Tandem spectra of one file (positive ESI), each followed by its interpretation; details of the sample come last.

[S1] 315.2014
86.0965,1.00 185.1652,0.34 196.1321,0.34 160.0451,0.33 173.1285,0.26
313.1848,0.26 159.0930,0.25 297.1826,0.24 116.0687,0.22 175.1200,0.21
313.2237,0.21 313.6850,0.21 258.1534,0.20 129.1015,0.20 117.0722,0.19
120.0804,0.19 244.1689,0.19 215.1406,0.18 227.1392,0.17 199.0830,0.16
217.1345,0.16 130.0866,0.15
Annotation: Small ions: 120.0804 C8H10N+, 86.0965 C5H12N+. Candidate ion formulas, none certain: C14H27N4O4+ (61% of fragment height). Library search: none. Observed at 3.0 min.

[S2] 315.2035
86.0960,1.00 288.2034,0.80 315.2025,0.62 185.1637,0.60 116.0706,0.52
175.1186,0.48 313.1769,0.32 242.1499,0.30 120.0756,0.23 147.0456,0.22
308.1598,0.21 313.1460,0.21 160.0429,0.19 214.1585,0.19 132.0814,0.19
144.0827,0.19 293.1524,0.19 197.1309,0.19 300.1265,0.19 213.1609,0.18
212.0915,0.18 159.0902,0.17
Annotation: Small ions: 132.0814 C9H10N+, 116.0706 C5H10NO2+, 86.0960 C5H12N+. No confident formula. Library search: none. Observed at 3.0 min.

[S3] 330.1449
197.1087,1.00 [C13H13N2+] 330.1454,0.81 [precursor] 160.0433,0.43 86.0972,0.33 [C5H12N+] 163.1087,0.26
116.0711,0.24 [C5H10NO2+] 328.2125,0.23 288.1363,0.22 328.1275,0.18 225.1031,0.18 [C14H13N2O+]
106.0663,0.16 [C7H8N+] 120.0814,0.16 [C8H10N+] 227.1175,0.15 [C14H15N2O+] 84.0815,0.14 [C5H10N+] 198.1122,0.13
100.0800,0.12 311.1626,0.12 293.1343,0.12 171.1144,0.11 114.0387,0.10
253.1281,0.10 155.0970,0.10
Annotation: C17H20N3O4+; most likely C17H19N3O4 as [M+H]+. No structure assigned. Observed at 3.1 min.

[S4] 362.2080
120.0806,1.00 [C8H10N+] 362.2099,0.99 [precursor] 116.0697,0.71 [C5H10NO2+] 360.1937,0.57 247.1420,0.45
229.1543,0.45 [C11H21N2O3+] 86.0956,0.36 [C5H12N+] 263.1423,0.35 [C17H17N3+•] 160.0422,0.32 175.1184,0.20
230.1192,0.20 [C14H16NO2+] 346.1718,0.16 221.1537,0.15 [C14H21O2+] 360.6676,0.14 264.1403,0.14 [C18H18NO+ (CH10N2O3 lost)]
131.0491,0.14 [C9H7O+] 141.1042,0.13 162.0446,0.12 255.1330,0.12 [C12H19N2O4+] 215.1332,0.11
360.1495,0.11 237.1401,0.11 [C16H17N2+]
Annotation: C19H28N3O4+; most likely C19H27N3O4 as [M+H]+. No structure assigned. Observed at 3.1 min.
Structure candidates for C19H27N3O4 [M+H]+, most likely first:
  Val-Phe-Pro, CC(C)C(N)C(=O)NC(Cc1ccccc1)C(=O)N1CCCC1C(=O)O (0.10)
  Phe-Val-Pro, CC(C)C(NC(=O)C(N)Cc1ccccc1)C(=O)N1CCCC1C(=O)O (0.08)
  CCCC(N)C(=O)NC(Cc1ccccc1)C(=O)N1CCCC1C(=O)O (in silico) (0.04)
  none of these (0.78)

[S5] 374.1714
116.0705,1.00 [C5H10NO2+] 120.0808,0.29 [C8H10N+] 86.0978,0.21 231.1145,0.18 [C13H15N2O2+] 374.1691,0.18 [precursor]
208.0604,0.17 [C10H10NO4+] 243.1373,0.09 [C16H19O2+] 244.1687,0.08 [C16H22NO+] 106.0643,0.07 [C7H8N+] 372.1968,0.07
372.1471,0.07 160.0435,0.06 372.0992,0.06 215.1414,0.06 195.1118,0.06 [C10H15N2O2+]
261.1618,0.06 [C15H21N2O2+] 147.1143,0.05 173.0957,0.05 [C12H13O+] 173.1320,0.05 [C13H17+] 372.2452,0.05
150.0608,0.04 84.0442,0.04 [C4H6NO+]
Annotation: C19H24N3O5+; most likely C19H23N3O5 as [M+H]+. No structure assigned. Observed at 3.0 min.
Structure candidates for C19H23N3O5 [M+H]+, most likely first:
  O=C1CCC(C(=O)NC(Cc2ccccc2)C(=O)N2CCCC2C(=O)O)N1 (0.20)
  none of these (0.80)

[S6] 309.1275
309.1267,1.00 [precursor] 128.0533,0.50 [C6H10NS+] 174.0577,0.41 [C7H12NO2S+ (piece *CC1NC(C(=O)O)C(C)(C)S1)] 160.0434,0.37 [C6H10NO2S+ (piece *C1NC(C(=O)O)C(C)(C)S1)] 177.1040,0.23
86.0961,0.22 [C5H12N+] 106.0663,0.22 [C7H8N+] 116.0687,0.20 84.0810,0.19 [C5H10N+] 307.1067,0.18
110.0723,0.17 272.1749,0.16 145.0643,0.13 [C10H9O+] 273.1832,0.12 120.0806,0.12 [C8H10N+]
167.0889,0.11 [C10H15S+] 239.1120,0.11 163.1050,0.11 296.1285,0.11 81.0692,0.11 [C6H9+]
139.0513,0.11 [C6H7N2O2+] 275.1234,0.11
Annotation: [M+H]+ of C15H20N2O3S, probably benzylpenilloic acid, CC1(C)SC(CNC(=O)Cc2ccccc2)NC1C(=O)O. Observed at 3.0 min.
Structure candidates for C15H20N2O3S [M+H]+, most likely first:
  benzylpenilloic acid, CC1(C)SC(CNC(=O)Cc2ccccc2)NC1C(=O)O (0.71)
  none of these (0.29)

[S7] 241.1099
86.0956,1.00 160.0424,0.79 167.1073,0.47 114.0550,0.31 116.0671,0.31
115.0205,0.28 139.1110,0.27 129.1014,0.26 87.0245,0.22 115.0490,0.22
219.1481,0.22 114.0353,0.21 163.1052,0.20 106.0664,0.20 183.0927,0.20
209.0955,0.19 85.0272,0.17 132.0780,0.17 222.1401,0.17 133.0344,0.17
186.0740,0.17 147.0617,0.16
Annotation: Small ions: 86.0956 C5H12N+. No confident formula. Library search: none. Observed at 3.0 min.

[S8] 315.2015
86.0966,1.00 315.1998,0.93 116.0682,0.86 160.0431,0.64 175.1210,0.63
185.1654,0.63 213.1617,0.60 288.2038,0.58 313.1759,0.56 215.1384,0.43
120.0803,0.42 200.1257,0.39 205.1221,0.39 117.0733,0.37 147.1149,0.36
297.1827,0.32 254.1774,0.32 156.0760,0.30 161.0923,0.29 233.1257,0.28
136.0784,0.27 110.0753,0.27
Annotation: Small ions: 120.0803 C8H10N+, 86.0966 C5H12N+. No confident formula. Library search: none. Observed at 3.0 min.

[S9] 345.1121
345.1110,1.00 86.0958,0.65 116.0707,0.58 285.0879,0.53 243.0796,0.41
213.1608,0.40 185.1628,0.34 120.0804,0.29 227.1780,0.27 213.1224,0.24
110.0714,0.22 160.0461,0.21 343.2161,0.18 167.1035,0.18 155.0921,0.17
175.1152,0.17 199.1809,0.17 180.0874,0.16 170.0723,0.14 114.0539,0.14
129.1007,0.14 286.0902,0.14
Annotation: Small ions: 120.0804 C8H10N+, 116.0707 C5H10NO2+, 86.0958 C5H12N+. No confident formula. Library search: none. Observed at 3.0 min.

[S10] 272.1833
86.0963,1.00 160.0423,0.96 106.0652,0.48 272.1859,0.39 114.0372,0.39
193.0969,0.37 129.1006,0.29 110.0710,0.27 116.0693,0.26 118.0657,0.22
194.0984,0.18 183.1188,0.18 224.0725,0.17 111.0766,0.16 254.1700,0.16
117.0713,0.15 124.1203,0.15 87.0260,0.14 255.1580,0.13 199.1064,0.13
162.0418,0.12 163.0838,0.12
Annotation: Neutral losses: NH3 to 255.1580. Small ions: 110.0710 C5H8N3+, 86.0963 C5H12N+. No confident formula. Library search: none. Observed at 3.1 min.

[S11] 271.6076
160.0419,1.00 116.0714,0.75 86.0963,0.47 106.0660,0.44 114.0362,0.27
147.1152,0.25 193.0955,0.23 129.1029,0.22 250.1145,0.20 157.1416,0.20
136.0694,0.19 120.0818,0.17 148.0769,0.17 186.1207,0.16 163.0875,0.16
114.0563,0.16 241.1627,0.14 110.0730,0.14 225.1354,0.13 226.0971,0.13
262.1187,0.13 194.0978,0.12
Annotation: No confident formula. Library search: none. Observed at 3.0 min.

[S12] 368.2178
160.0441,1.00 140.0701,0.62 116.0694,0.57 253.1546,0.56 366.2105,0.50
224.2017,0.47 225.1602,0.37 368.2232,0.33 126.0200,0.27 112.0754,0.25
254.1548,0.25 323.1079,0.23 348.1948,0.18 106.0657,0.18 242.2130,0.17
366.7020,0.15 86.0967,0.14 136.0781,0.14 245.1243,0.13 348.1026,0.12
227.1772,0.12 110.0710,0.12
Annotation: Ion formula probably C18H30N3O5+. Observed at 3.0 min.

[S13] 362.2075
362.2058,1.00 [precursor] 120.0799,0.73 [C8H10N+] 360.1946,0.71 229.1536,0.64 [C11H21N2O3+] 247.1450,0.55 [C14H19N2O2+]
160.0414,0.42 263.1367,0.42 116.0700,0.30 [C5H10NO2+] 346.1695,0.27 104.0533,0.22
264.1385,0.21 86.0964,0.19 [C5H12N+] 114.0541,0.16 [C5H8NO2+] 230.1129,0.16 [C9H16N3O4+] 201.0665,0.14 [C11H9N2O2+]
227.1087,0.13 118.0655,0.12 [C8H8N+] 229.1116,0.12 [C14H15NO2+•] 114.0374,0.11 191.1150,0.11
201.1318,0.11 248.1474,0.11
Annotation: C19H28N3O4+; most likely C19H27N3O4 as [M+H]+. No structure assigned. Observed at 3.1 min.
Structure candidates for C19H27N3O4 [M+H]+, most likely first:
  Val-Phe-Pro, CC(C)C(N)C(=O)NC(Cc1ccccc1)C(=O)N1CCCC1C(=O)O (0.08)
  Phe-Val-Pro, CC(C)C(NC(=O)C(N)Cc1ccccc1)C(=O)N1CCCC1C(=O)O (0.07)
  CCCC(N)C(=O)NC(Cc1ccccc1)C(=O)N1CCCC1C(=O)O (in silico) (0.03)
  none of these (0.82)

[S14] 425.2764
425.2755,1.00 [precursor] 211.1457,0.59 [C11H19N2O2+] 310.2152,0.42 423.2240,0.35 213.1237,0.34 [C10H17N2O3+]
215.1396,0.33 [C10H19N2O3+] 116.0714,0.31 [C5H10NO2+] 197.1295,0.24 [C10H17N2O2+] 183.1500,0.20 [C10H19N2O+] 169.1334,0.20 [C9H17N2O+]
136.0739,0.19 404.2033,0.18 213.1603,0.18 [C11H21N2O2+] 324.1328,0.15 423.7264,0.14
160.0407,0.14 86.0967,0.13 [C5H12N+] 129.1035,0.13 106.0661,0.12 [C7H8N+] 84.0457,0.12
212.1485,0.12 405.2113,0.12
Annotation: Ion formula probably C21H37N4O5+. This scan alone may not settle the call. Observed at 3.0 min.

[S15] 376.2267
217.1375,1.00 [C10H21N2OS+] 245.1334,0.95 [C11H21N2O2S+] 116.0708,0.92 [C5H10NO2+] 376.2259,0.81 [precursor] 86.0964,0.54 [C5H12N+]
160.0436,0.35 [C6H10NO2S+] 120.0795,0.34 246.1363,0.32 245.1852,0.31 [C12H25N2O3+] 231.1132,0.29
172.1168,0.29 [C9H18NS+] 237.1461,0.28 374.7162,0.18 84.0796,0.17 218.1430,0.17
126.0205,0.16 360.1855,0.16 213.1222,0.16 [C10H17N2O3+] 233.1637,0.16 [C14H21N2O+] 104.0521,0.15 [C4H10NS+]
374.1681,0.15 239.1667,0.14
Annotation: Ion formula probably C17H34N3O4S+. Observed at 3.1 min.
Structure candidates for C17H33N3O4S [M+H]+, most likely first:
  Met-Ile-Leu, CCC(C)C(NC(=O)C(N)CCSC)C(=O)NC(CC(C)C)C(=O)O (0.14)
  Met-Leu-Leu, CSCCC(N)C(=O)NC(CC(C)C)C(=O)NC(CC(C)C)C(=O)O (0.08)
  Ile-Met-Leu, CCC(C)C(N)C(=O)NC(CCSC)C(=O)NC(CC(C)C)C(=O)O (0.08)
  Met-Ile-Ile, CCC(C)C(NC(=O)C(NC(=O)C(N)CCSC)C(C)CC)C(=O)O (0.08)
  Leu-Met-Ile, CCC(C)C(NC(=O)C(CCSC)NC(=O)C(N)CC(C)C)C(=O)O (0.06)
  none of these (0.56)

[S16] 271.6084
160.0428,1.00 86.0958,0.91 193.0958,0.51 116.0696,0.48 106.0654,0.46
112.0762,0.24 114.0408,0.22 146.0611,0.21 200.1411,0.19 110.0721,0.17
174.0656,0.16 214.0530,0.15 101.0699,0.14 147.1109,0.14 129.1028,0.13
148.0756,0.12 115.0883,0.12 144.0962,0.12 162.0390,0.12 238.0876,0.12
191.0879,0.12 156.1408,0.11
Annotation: No confident formula. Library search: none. Observed at 3.1 min.

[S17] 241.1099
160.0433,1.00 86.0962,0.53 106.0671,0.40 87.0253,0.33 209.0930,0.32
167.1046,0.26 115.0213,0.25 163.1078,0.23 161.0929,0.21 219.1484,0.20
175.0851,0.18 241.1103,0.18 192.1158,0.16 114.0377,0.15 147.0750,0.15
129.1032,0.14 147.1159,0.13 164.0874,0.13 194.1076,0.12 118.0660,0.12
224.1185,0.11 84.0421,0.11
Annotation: Small ions: 129.1032 C6H13N2O+, 118.0660 C8H8N+, 86.0962 C5H12N+. No confident formula. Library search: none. Observed at 3.1 min.

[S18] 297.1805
182.1174,1.00 [C10H16NO2+] 154.1228,0.51 [C9H16NO+] 116.0691,0.14 183.1190,0.13 297.1826,0.11 [precursor]
278.1402,0.10 86.0968,0.08 [C5H12N+] 295.1721,0.07 120.0806,0.06 [C8H10N+] 110.0706,0.05
160.0408,0.05 279.1560,0.04 284.1426,0.04 234.1188,0.04 126.0198,0.04
295.1353,0.04 104.0551,0.04 280.1340,0.04 205.1221,0.04 271.1324,0.04
88.0395,0.03 244.1682,0.03
Annotation: C15H25N2O4+; most likely C15H24N2O4 as [M+H]+. No structure assigned. This scan alone may not settle the call. Observed at 3.0 min.

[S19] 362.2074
120.0813,1.00 [C8H10N+] 362.2073,0.89 [precursor] 263.1412,0.78 [C17H17N3+•] 360.1940,0.69 247.1421,0.57
86.0962,0.56 [C5H12N+] 229.1542,0.49 [C11H21N2O3+] 116.0703,0.45 [C5H10NO2+] 160.0437,0.32 110.0709,0.26 [C5H8N3+]
136.0756,0.19 [C8H10NO+] 201.1364,0.17 346.1700,0.17 114.0375,0.16 360.1412,0.15
229.1014,0.14 [C18H13+] 345.1784,0.13 98.0588,0.13 215.0906,0.12 [C8H13N3O4+•] 130.0604,0.12 [C4H8N3O2+]
342.1630,0.11 104.0510,0.11
Annotation: C19H28N3O4+; most likely C19H27N3O4 as [M+H]+. No structure assigned. Observed at 3.1 min.
Structure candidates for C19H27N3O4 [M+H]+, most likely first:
  Val-Phe-Pro, CC(C)C(N)C(=O)NC(Cc1ccccc1)C(=O)N1CCCC1C(=O)O (0.07)
  CCCC(N)C(=O)NC(Cc1ccccc1)C(=O)N1CCCC1C(=O)O (in silico) (0.05)
  none of these (0.88)

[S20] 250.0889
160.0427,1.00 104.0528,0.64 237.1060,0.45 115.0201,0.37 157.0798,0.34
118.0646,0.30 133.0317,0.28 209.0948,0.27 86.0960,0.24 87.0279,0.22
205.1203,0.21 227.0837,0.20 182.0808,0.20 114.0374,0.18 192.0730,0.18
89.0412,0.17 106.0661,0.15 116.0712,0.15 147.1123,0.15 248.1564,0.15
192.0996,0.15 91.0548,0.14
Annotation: Small ions: 118.0646 C8H8N+, 106.0661 C7H8N+, 91.0548 C7H7+, 86.0960 C5H12N+. No confident formula. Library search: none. Observed at 3.0 min.

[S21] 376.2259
116.0711,1.00 [C5H10NO2+] 217.1359,0.97 [C10H21N2OS+] 245.1320,0.73 [C11H21N2O2S+] 376.2262,0.71 [precursor] 120.0808,0.49 [C8H10N+]
172.1167,0.40 [C9H18NS+] 86.0954,0.31 [C5H12N+] 374.1714,0.30 104.0532,0.27 [C4H10NS+] 160.0433,0.26 [C6H10NO2S+]
360.1855,0.26 231.1127,0.25 110.0733,0.22 227.1765,0.21 [C12H23N2O2+] 245.1877,0.19 [C12H25N2O3+]
261.1528,0.19 [C13H25O3S+] 281.1465,0.17 [C15H23NO2S+•] 233.1671,0.15 [C11H25N2OS+] 202.1283,0.14 244.1359,0.14 [C12H22NO2S+]
374.2098,0.14 229.1503,0.14
Annotation: Ion formula probably C17H34N3O4S+. Observed at 3.1 min.
Structure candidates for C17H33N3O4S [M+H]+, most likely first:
  Met-Ile-Leu, CCC(C)C(NC(=O)C(N)CCSC)C(=O)NC(CC(C)C)C(=O)O (0.09)
  Met-Leu-Leu, CSCCC(N)C(=O)NC(CC(C)C)C(=O)NC(CC(C)C)C(=O)O (0.07)
  Leu-Met-Ile, CCC(C)C(NC(=O)C(CCSC)NC(=O)C(N)CC(C)C)C(=O)O (0.07)
  Met-Ile-Ile, CCC(C)C(NC(=O)C(NC(=O)C(N)CCSC)C(C)CC)C(=O)O (0.07)
  Ile-Met-Leu, CCC(C)C(N)C(=O)NC(CCSC)C(=O)NC(CC(C)C)C(=O)O (0.06)
  none of these (0.64)

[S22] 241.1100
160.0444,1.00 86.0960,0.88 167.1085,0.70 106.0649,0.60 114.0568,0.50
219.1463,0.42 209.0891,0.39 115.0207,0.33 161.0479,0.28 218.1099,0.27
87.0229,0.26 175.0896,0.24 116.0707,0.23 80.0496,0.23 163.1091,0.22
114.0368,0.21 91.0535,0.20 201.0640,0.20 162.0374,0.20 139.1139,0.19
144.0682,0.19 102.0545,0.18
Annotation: Small ions: 106.0649 C7H8N+, 86.0960 C5H12N+, 80.0496 C5H6N+. No confident formula. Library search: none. Observed at 3.0 min.

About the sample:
Organism or sample type: Mus musculus
Mass spectrometer: maXis
Preparation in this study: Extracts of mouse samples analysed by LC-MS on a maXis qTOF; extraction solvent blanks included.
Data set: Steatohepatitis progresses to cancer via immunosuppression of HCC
Keywords: HCC, NAFLD, NASH
